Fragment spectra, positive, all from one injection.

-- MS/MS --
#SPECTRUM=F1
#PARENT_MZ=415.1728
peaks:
118.0841 ... 9
123.0801 ... 5 "C8H11O+"
229.0473 ... 100 "C11H10NaO4+"
230.0508 ... 10
353.1722 ... 57 "C20H26NaO4+ loss of CH2O3"
354.1758 ... 11
415.1728 ... 18 "precursor"
-> Ion formula probably C21H28NaO7+. (p = 0.85). RT 4.2 min.

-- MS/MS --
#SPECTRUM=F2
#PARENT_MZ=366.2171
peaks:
123.0786 ... 7
130.0647 ... 100 "C9H8N+"
131.0678 ... 11
132.0799 ... 9 "C9H10N+"
135.0804 ... 6 "C9H11O+"
165.0611 ... 9
167.0820 ... 12
170.0602 ... 10 "C11H8NO+"
176.1038 ... 6
183.1042 ... 6
198.1282 ... 23
235.1454 ... 6
298.1532 ... 15 "C17H20N3O2+ loss of C5H8"
321.1621 ... 9
-> C22H28N3O2+; most likely C22H27N3O2 as [M+H]+. No structure assigned. (p = 0.84). RT 4.2 min.

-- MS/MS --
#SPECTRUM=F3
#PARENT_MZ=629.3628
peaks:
123.0414 ... 30
123.0779 ... 19 "C6H12NaO+"
137.0576 ... 23
179.1023 ... 16
181.0819 ... 25
195.0980 ... 16
237.1105 ... 29
253.1041 ... 17
255.1206 ... 17
267.1261 ... 15
329.1560 ... 13
626.2987 ... 13
627.3021 ... 19
629.3643 ... 100 "precursor"
-> C30H50N6NaO7+; most likely C30H50N6O7 as [M+Na]+. No structure assigned. Another ion of the same compound would help confirm this. (p = 0.75). RT 4.3 min.

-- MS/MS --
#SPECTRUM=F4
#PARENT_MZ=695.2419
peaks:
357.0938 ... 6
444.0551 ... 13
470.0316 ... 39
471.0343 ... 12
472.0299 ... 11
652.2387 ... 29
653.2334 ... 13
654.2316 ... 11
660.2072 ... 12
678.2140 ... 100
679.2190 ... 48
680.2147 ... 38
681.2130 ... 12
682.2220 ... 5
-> Neutral losses: NH3 to 678.2140. No confident formula. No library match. RT 4.3 min.

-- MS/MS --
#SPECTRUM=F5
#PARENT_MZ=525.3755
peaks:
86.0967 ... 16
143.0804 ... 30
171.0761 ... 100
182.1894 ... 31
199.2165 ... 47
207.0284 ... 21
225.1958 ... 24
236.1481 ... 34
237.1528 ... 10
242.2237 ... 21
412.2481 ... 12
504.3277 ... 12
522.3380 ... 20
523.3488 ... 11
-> Fragments with one fitting formula: 143.0804 C6H11N2O2+, 86.0967 C5H12N+. No confident formula. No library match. RT 4.3 min.

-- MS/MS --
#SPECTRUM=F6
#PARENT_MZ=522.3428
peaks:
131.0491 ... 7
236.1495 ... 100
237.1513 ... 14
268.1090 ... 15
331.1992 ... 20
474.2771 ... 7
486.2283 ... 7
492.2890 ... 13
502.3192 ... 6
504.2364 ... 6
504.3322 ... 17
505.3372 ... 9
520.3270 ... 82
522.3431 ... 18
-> Neutral losses: H2O to 504.3322. Ranked ion formulas (unconfirmed): C29H48NO7+ 0.86. If right, neutral C29H47NO7, [M+H]+. If C29H48NO7+: fragment formulas: 504.3322 C29H46NO6+, 236.1495 C10H22NO5+, 131.0491 C9H7O+. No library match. RT 4.4 min.

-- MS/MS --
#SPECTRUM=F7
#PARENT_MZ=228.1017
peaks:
81.0704 ... 19 "C6H9+"
93.0706 ... 6
95.0849 ... 15
103.0535 ... 51 "C8H7+"
105.0692 ... 10 "C8H9+"
121.0975 ... 8
123.0792 ... 27 "C8H11O+"
131.0490 ... 100 "C9H7O+ loss of C5H7NO"
132.0451 ... 23
142.0729 ... 7
145.1008 ... 6 "C11H13+ loss of C3HNO2"
149.0964 ... 9
172.0752 ... 7 "C11H10NO+ loss of C3H4O"
184.1110 ... 14 "C13H14N+ loss of CO2"
-> Ion formula probably C14H14NO2+. (p = 0.86). RT 4.4 min.

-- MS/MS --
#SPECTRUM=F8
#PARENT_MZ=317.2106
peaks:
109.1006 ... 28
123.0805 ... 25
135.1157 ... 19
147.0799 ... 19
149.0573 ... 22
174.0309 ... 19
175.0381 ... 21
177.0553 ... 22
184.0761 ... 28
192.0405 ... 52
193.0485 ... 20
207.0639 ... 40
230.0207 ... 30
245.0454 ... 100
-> C20H29O3+; most likely C20H28O3 as [M+H]+. No structure assigned. Much of the strong signal is not assigned to this ion. RT 4.4 min.

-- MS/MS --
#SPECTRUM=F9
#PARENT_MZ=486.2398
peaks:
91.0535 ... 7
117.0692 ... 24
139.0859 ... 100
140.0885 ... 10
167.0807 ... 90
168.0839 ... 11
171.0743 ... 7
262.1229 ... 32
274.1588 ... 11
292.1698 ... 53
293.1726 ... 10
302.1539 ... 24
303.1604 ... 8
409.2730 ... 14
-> Fragments with one fitting formula: 117.0692 C9H9+, 91.0535 C7H7+. No confident formula. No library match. RT 4.5 min.

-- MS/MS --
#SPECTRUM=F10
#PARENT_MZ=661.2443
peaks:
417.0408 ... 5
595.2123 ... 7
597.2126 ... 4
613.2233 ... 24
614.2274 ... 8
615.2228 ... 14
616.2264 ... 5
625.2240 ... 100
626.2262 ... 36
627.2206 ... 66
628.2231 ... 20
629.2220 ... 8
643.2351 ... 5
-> Ranked ion formulas (unconfirmed): C36H36F3N4O3S+ 0.20. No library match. RT 4.6 min.

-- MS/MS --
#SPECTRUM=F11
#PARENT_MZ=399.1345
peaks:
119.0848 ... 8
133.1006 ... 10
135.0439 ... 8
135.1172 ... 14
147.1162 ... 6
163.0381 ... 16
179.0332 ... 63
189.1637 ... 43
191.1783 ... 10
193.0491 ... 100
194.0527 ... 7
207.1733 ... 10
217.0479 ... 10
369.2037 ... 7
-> Fragments with one fitting formula: 147.1162 C11H15+, 133.1006 C10H13+, 119.0848 C9H11+. No confident formula. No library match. RT 4.7 min.

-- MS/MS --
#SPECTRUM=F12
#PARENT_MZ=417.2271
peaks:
109.0997 ... 7
119.0845 ... 21 "C9H11+"
121.1012 ... 6 "C9H13+"
133.1020 ... 7
135.1163 ... 6 "C10H15+"
177.0175 ... 100 "C9H5O4+"
178.0228 ... 10
189.1640 ... 17 "C14H21+"
190.1705 ... 7
191.1790 ... 16 "C14H23+"
205.0483 ... 19 "C11H9O4+"
209.0446 ... 81 "C10H9O5+"
210.0476 ... 14
367.1898 ... 8 "C23H27O4+ loss of CH6O2"
-> C24H33O6+; most likely C24H32O6 as [M+H]+. No structure assigned. (p = 0.79). RT 4.7 min.
Possible structures for C24H32O6 [M+H]+ (probability): 0.26 Stachartin G, COC1OC(=O)c2c1cc(O)c1c2OC2(C1)C(C)CCC1C(C)(C)C(O)CCC12C | 0.74 something else

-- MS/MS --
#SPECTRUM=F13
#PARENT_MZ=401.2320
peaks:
119.0863 ... 10
133.1010 ... 11 "C10H13+"
135.1164 ... 14 "C10H15+"
147.1174 ... 8
163.0381 ... 17 "C9H7O3+"
179.0329 ... 43 "C9H7O4+"
189.1636 ... 38 "C14H21+"
193.0490 ... 100 "C10H9O4+"
194.0532 ... 10
207.1727 ... 9 "C14H23O+"
217.0508 ... 10
315.1604 ... 7
356.1846 ... 9
401.2326 ... 42 "precursor"
-> C24H33O5+; most likely C24H32O5 as [M+H]+. No structure assigned. (p = 0.85). RT 4.7 min.

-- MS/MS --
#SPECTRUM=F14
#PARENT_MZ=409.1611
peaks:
153.0358 ... 7 "C8H9OS+"
163.0381 ... 100 "C9H7O3+"
165.0561 ... 4
191.1780 ... 6 "C14H23+"
207.0659 ... 5
217.0955 ... 15 "C12H13N2O2+"
218.1036 ... 10 "C12H14N2O2+•"
229.0482 ... 9
245.0913 ... 17 "C13H13N2O3+"
246.1008 ... 7
293.0964 ... 6 "C11H21N2O3S2+"
353.2099 ... 12
-> Tentatively bis(methylthio)silvatin, CSC1C(=O)N(C)C(Cc2ccc(OCC=C(C)C)cc2)(SC)C(=O)N1C or a related isomer (C20H28N2O3S2, [M+H]+). This scan alone may not settle the call. (p = 0.62). RT 4.8 min.
Possible structures for C20H28N2O3S2 [M+H]+ (probability): 0.62 bis(methylthio)silvatin, CSC1C(=O)N(C)C(Cc2ccc(OCC=C(C)C)cc2)(SC)C(=O)N1C | 0.05 CC=C(C)COc1ccc(CC2(SC)C(=O)N(C)C(SC)C(=O)N2C)cc1 | 0.33 something else

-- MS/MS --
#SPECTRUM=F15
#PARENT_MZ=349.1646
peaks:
91.0532 ... 6 "C7H7+"
119.0830 ... 4
123.0789 ... 12
151.0397 ... 4
159.0431 ... 18 "C10H7O2+"
160.0472 ... 5
177.0544 ... 19 "C10H9O3+"
179.0680 ... 5
195.0620 ... 7
207.0647 ... 100 "C11H11O4+"
208.0676 ... 13
215.1057 ... 5 "C14H15O2+"
285.1116 ... 4 "C17H17O4+ loss of C2H8O2"
334.3146 ... 6
-> C19H25O6+; most likely C19H24O6 as [M+H]+. No structure assigned. Likely class: Isocoumarans. (p = 0.88). RT 4.8 min.
Possible structures for C19H24O6 [M+H]+ (probability): 0.40 Mycophenolic acid ethyl ester, CCOC(=O)CCC(C)=CCc1c(O)c2c(c(C)c1OC)COC2=O | 0.07 COC(=O)CC(C)C(C)=CCc1c(O)c2c(c(C)c1OC)COC2=O | 0.05 CCC(CC(C)=CCc1c(O)c2c(c(C)c1OC)COC2=O)C(=O)O | 0.03 COc1c(C)c2c(c(O)c1CC=C(C)C(C)C(C)C(=O)O)C(=O)OC2 | 0.03 COC(=O)C(C)CC(C)=CCc1c(O)c2c(c(C)c1OC)COC2=O | 0.42 something else

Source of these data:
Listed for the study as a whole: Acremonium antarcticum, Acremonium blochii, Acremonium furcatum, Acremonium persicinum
MS platform: impact HD
Preparation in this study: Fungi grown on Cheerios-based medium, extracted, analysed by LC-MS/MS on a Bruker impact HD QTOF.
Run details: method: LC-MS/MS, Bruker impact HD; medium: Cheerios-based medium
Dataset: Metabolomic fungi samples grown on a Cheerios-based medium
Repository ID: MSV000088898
